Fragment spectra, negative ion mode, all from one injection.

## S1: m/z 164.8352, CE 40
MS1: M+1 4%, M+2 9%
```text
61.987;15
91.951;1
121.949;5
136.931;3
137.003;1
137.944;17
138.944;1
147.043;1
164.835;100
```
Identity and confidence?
Reads as inorganic or metal-containing ion. It comes off at 7.6 min.

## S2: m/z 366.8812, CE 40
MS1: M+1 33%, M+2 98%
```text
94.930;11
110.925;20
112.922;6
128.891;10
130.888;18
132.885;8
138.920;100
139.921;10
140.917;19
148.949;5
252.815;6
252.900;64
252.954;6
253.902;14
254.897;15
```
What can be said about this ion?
Reads as inorganic or metal-containing ion. It comes off at 7.6 min.

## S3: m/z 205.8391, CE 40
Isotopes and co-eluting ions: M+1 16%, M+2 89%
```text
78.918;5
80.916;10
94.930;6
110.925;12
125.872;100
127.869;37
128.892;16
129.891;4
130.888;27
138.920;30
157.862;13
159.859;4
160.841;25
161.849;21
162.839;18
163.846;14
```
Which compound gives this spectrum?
Reads as inorganic or metal-containing ion. It comes off at 7.6 min.

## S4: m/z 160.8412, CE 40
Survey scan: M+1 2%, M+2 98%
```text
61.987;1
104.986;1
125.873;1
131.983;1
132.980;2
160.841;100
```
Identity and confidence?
Reads as inorganic or metal-containing ion. It comes off at 7.6 min.

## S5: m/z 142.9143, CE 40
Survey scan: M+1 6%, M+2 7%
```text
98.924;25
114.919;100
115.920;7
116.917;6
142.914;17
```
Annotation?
Reads as inorganic or metal-containing ion. It comes off at 7.6 min.

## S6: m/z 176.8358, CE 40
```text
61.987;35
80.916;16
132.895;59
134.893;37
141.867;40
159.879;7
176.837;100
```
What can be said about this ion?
Reads as inorganic or metal-containing ion. It comes off at 7.6 min.

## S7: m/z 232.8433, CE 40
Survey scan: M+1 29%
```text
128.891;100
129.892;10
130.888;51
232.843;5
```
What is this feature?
Reads as inorganic or metal-containing ion. It comes off at 7.6 min.

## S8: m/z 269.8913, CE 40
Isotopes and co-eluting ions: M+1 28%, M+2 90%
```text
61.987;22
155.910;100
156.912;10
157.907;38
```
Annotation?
Reads as inorganic or metal-containing ion. It comes off at 7.6 min.

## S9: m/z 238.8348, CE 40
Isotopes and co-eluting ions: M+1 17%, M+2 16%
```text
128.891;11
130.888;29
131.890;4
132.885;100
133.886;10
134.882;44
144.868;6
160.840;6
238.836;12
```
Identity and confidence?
Reads as inorganic or metal-containing ion. It comes off at 7.6 min.

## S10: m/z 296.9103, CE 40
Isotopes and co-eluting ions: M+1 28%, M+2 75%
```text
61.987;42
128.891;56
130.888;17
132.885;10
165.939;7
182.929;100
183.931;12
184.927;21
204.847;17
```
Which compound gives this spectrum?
Reads as inorganic or metal-containing ion. It comes off at 7.6 min.

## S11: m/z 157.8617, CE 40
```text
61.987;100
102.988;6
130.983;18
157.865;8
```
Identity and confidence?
Reads as inorganic or metal-containing ion. The spectrum may be mixed. It comes off at 7.6 min.

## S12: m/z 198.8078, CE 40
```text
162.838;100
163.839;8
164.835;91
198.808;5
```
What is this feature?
Reads as inorganic or metal-containing ion. It comes off at 7.6 min.

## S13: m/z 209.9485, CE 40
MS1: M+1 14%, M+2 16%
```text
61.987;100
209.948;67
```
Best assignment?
Reads as inorganic or metal-containing ion. It comes off at 7.6 min.

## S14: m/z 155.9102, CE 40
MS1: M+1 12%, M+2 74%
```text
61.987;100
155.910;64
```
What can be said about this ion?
Reads as inorganic or metal-containing ion. It comes off at 7.6 min.

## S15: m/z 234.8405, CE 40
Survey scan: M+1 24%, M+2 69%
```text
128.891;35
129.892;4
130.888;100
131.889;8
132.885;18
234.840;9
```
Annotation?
Reads as inorganic or metal-containing ion. It comes off at 7.6 min.

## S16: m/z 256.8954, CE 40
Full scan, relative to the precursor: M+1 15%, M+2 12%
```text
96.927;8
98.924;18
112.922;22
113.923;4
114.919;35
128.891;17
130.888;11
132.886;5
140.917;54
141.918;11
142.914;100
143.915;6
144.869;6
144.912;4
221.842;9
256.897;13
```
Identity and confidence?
Reads as inorganic or metal-containing ion. It comes off at 7.6 min.

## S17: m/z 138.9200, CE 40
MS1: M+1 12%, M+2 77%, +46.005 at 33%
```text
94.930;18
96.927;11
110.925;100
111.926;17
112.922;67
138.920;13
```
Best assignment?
Reads as inorganic or metal-containing ion. It comes off at 7.6 min.

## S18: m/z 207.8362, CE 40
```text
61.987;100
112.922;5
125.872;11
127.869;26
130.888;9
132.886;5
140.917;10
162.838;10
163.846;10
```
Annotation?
Reads as inorganic or metal-containing ion. It comes off at 7.6 min.

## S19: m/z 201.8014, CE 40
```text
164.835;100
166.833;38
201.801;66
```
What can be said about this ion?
Reads as inorganic or metal-containing ion. It comes off at 7.6 min.

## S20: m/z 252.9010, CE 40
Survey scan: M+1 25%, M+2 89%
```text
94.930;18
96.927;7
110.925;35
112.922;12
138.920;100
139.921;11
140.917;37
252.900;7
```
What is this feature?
Reads as inorganic or metal-containing ion. It comes off at 7.6 min.

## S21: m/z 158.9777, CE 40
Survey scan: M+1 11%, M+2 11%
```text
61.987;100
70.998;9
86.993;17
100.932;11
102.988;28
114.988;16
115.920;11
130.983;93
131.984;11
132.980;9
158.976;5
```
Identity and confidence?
Reads as inorganic or metal-containing ion. A better scan would help confirm this. It comes off at 7.6 min.

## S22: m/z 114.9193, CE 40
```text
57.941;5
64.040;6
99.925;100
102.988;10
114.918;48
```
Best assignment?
Reads as inorganic or metal-containing ion. It comes off at 7.6 min.

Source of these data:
Source: Homo sapiens
Instrument: Thermo Q Exactive HF-X Orbitrap
Strain: SNU-668 Erastin-resistant
Method: negative ion mode
Material: gastric cancer cells
Genotype: ESRP1 knockdown (shRNA)
Sample metadata: sample source: siESRP1_5; chromatography: Reversed phase; ACQUITY UPLC HSS T3 (100 x 2.1 mm, 1.8 µm)
Study: Metabolomic Profiling of Gastric Cancer Post-ESRP1 Gene Knockout
Repository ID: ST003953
